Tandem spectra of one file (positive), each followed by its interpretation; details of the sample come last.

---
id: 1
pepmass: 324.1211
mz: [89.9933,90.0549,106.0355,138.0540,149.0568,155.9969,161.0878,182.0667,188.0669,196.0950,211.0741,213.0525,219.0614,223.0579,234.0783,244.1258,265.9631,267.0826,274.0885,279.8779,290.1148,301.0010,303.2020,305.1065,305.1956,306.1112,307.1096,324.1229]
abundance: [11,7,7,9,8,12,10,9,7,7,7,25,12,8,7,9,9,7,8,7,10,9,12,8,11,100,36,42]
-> Ion formula probably C19H18NO4+. This scan alone may not settle the call. It comes off at 1.4 min.

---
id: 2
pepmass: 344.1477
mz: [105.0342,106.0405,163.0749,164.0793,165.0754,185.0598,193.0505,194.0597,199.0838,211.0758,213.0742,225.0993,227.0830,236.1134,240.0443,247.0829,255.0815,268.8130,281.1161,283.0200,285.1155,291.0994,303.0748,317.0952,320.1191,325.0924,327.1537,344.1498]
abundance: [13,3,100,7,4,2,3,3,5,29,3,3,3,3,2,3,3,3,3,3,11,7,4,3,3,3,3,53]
ann: ["C7H5O+",null,"C10H11O2+",null,null,null,null,null,null,"C14H11O2+",null,null,null,null,null,null,null,null,null,null,null,null,null,null,null,null,null,"C19H22NO5+ precursor"]
-> Ion formula probably C19H22NO5+. Estimated probability 0.83. It comes off at 1.6 min.

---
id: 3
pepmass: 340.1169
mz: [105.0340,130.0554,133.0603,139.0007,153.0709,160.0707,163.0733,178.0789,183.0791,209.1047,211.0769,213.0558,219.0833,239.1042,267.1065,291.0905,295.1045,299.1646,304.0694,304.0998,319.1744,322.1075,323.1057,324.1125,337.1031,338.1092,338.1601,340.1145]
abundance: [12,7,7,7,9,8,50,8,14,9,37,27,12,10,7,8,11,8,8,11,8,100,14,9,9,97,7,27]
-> Ion formula probably C19H18NO5+. This scan alone may not settle the call. It comes off at 1.7 min.

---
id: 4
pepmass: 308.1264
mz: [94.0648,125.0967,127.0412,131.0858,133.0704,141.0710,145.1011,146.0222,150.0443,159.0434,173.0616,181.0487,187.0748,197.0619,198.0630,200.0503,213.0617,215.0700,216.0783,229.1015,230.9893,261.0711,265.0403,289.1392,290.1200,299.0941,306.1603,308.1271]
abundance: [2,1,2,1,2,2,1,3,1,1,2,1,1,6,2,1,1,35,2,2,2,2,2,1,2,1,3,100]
ann: ["C6H8N+",null,null,null,null,null,"C11H13+",null,null,null,null,null,"C12H11O2+",null,null,null,null,"C13H11O3+ (C6H7N lost)",null,"C18H13+ (CH5NO3 lost)",null,null,null,null,null,null,null,"C19H18NO3+ precursor"]
-> Ion formula probably C19H18NO3+. This scan alone may not settle the call. Estimated probability 0.79. It comes off at 1.9 min.

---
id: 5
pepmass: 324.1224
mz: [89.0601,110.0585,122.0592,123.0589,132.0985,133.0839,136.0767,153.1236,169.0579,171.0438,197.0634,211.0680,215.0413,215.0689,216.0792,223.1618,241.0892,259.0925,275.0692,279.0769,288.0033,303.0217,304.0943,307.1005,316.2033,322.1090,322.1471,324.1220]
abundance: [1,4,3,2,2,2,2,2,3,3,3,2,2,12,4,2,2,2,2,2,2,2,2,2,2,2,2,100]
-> Ion formula probably C19H18NO4+. It comes off at 2.1 min.

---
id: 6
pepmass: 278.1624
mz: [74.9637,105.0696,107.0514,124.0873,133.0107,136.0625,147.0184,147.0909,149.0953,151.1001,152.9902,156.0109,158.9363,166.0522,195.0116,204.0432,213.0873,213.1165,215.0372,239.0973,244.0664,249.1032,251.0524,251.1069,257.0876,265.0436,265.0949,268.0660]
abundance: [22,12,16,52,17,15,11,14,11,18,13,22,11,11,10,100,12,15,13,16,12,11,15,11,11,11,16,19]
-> Fragments with one fitting formula: 147.0909 C9H11N2+, 105.0696 C8H9+. It comes off at 2.2 min.

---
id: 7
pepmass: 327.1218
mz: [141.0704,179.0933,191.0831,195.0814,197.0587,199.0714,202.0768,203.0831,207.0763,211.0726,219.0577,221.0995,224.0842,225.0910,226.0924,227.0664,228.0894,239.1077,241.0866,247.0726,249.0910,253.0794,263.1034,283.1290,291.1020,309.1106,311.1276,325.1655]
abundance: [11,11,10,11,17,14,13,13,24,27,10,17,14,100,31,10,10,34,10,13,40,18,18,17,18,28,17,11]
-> Likely formula C19H18O5 ([M+H]+, ion C19H19O5+). It comes off at 2.3 min.

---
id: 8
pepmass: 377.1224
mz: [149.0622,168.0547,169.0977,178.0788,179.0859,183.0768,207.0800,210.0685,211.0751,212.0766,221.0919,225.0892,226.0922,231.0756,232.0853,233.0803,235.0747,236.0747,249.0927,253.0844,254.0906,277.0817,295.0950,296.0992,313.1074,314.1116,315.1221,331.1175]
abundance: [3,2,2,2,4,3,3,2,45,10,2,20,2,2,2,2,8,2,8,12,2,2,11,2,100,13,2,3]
ann: [null,null,null,null,null,null,null,null,"C14H11O2+",null,null,null,null,null,null,null,"C16H11O2+",null,null,"C16H13O3+",null,null,"C18H15O4+ (CH6O4 lost)",null,"C18H17O5+ (CH2O2 + H2O lost)",null,null,null]
-> Likely formula C19H20O8 ([M+H]+, ion C19H21O8+). Estimated probability 0.73. It comes off at 2.4 min.

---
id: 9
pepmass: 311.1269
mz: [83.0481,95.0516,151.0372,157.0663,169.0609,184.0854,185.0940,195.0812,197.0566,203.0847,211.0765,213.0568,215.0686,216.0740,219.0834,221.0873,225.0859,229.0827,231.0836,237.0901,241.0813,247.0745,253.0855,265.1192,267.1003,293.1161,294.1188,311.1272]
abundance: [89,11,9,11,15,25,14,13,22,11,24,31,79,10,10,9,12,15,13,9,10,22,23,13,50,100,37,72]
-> Ion formula probably C19H19O4+. This scan alone may not settle the call. It comes off at 2.4 min.

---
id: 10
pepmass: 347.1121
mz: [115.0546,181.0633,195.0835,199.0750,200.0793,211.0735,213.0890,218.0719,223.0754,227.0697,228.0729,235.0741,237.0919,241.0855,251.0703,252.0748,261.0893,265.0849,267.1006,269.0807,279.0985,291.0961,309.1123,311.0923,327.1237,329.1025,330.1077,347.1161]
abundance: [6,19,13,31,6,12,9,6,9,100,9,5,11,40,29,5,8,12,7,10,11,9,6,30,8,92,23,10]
ann: ["C9H7+",null,null,"C13H11O2+",null,null,null,null,"C15H11O2+","C14H11O3+",null,"C16H11O2+","C16H13O2+","C15H13O3+","C16H11O3+ (C2H8O4 lost)",null,null,"C17H13O3+ (CH6O4 lost)","C17H15O3+ (CH4O4 lost)","C16H13O4+ (C2H6O3 lost)",null,null,null,"C18H15O5+ (2 H2O lost)",null,"C18H17O6+ (H2O lost)",null,"C18H19O7+ precursor"]
-> Likely formula C18H18O7 ([M+H]+, ion C18H19O7+). Estimated probability 0.85. It comes off at 2.5 min.
Candidates for C18H18O7 [M+H]+, with the chance of each: CCCC1OC(CC(=O)O)CC23OC12C(=O)c1c(O)cccc1C3=O (16%); O=C(O)CCCC1=C(CCCC(=O)O)C(=O)c2c(O)cccc2C1=O (4%); CCCC1OC2CC(=O)OC2C2C(=O)c3cccc(O)c3C(=O)C12O (in silico) (3%); not listed (77%)

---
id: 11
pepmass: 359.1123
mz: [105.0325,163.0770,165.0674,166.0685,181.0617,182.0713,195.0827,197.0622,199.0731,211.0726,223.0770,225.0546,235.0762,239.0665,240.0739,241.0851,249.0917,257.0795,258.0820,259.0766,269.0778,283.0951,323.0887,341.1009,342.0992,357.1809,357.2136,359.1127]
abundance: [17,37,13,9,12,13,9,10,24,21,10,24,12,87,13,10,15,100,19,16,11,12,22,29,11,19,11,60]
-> Ion formula probably C19H19O7+. This scan alone may not settle the call. It comes off at 2.5 min.

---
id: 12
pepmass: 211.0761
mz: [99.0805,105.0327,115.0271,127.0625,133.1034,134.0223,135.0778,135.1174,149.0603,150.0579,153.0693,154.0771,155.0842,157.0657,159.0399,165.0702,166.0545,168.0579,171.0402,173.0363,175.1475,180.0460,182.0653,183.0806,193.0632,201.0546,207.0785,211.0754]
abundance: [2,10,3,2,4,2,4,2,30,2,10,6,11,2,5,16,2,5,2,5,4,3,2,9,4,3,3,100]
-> The ion is C14H11O2+. May be an in-source fragment. It comes off at 2.6 min.

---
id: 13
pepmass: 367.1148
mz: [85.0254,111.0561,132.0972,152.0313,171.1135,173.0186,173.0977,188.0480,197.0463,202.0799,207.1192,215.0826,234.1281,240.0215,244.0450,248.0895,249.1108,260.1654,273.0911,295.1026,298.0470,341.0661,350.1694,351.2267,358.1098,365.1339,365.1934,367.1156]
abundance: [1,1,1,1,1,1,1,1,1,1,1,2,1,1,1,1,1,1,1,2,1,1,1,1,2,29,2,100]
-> The ion is C19H20NaO6+. This ion alone may not settle the call. It comes off at 2.6 min.

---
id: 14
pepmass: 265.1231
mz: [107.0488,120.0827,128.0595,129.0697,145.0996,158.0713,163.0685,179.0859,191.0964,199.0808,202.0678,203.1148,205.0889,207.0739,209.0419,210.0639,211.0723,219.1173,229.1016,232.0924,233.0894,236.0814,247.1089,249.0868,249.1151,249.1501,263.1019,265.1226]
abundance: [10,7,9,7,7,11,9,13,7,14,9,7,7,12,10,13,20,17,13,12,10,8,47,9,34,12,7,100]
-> Precursor loses 2 H2O to 229.1016, CH2O2 to 219.1173. Fragments with one fitting formula: 129.0697 C10H9+. It comes off at 2.7 min.

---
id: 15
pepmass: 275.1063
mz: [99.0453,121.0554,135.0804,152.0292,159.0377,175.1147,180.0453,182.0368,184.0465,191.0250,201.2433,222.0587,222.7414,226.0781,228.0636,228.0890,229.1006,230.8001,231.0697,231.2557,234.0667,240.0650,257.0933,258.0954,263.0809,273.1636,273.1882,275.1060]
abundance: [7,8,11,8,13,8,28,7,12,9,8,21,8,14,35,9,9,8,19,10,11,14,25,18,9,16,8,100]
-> The ion is C19H15O2+. This ion alone may not settle the call. Some main peaks are unassigned, so the spectrum may be mixed. It comes off at 2.7 min.

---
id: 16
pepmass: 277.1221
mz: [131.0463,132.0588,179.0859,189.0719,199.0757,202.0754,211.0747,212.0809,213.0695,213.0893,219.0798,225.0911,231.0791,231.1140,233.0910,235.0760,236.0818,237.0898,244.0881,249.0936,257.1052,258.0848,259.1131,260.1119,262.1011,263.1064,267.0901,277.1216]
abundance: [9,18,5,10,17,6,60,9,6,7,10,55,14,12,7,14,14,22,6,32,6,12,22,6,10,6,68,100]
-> Ion formula probably C19H17O2+. It comes off at 2.8 min.

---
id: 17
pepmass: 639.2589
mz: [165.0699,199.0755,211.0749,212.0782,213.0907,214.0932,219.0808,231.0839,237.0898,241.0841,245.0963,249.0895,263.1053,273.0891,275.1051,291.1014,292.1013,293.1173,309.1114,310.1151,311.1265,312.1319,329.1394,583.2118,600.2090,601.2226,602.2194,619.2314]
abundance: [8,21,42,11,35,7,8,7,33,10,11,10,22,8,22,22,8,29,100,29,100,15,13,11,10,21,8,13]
ann: ["C13H9+","C13H11O2+","C14H11O2+",null,"C14H13O2+",null,"C16H11O+",null,"C16H13O2+",null,"C18H13O+","C17H13O2+","C18H15O2+",null,"C19H15O2+","C19H15O3+",null,"C19H17O3+","C19H17O4+",null,"C19H19O4+",null,"C19H21O5+",null,null,null,null,null]
-> Ion formula probably C38H39O9+. This ion alone may not settle the call. Estimated probability 0.90. It comes off at 2.9 min.

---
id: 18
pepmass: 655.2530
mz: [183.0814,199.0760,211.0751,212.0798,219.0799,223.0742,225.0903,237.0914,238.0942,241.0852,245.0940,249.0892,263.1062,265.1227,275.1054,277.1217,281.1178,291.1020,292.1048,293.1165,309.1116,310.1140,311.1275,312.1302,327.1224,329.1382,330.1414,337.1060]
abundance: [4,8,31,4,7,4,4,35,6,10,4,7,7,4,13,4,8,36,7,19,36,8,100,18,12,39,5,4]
ann: [null,"C13H11O2+","C14H11O2+",null,"C16H11O+",null,null,"C16H13O2+",null,"C15H13O3+",null,null,"C18H15O2+","C18H17O2+","C19H15O2+","C19H17O2+","C18H17O3+","C19H15O3+",null,"C19H17O3+","C19H17O4+",null,"C19H19O4+",null,"C19H19O5+","C19H21O5+",null,"C20H17O5+"]
-> Ion formula probably C38H39O10+. Estimated probability 0.59. It comes off at 2.9 min.

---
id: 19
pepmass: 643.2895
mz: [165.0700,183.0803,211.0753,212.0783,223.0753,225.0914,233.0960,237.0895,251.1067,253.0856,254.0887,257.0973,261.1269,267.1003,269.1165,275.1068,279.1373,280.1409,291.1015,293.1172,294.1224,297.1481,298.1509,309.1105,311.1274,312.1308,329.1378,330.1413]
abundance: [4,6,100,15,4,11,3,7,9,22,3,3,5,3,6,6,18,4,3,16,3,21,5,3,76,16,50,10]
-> Formula candidates: C30H47N2O11S+ (score 0.09, explains 100%). It comes off at 3.1 min.

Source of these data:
Species: Homo sapiens
Mass spectrometer: maXis
Material: feces
Project: Danone fermentation study
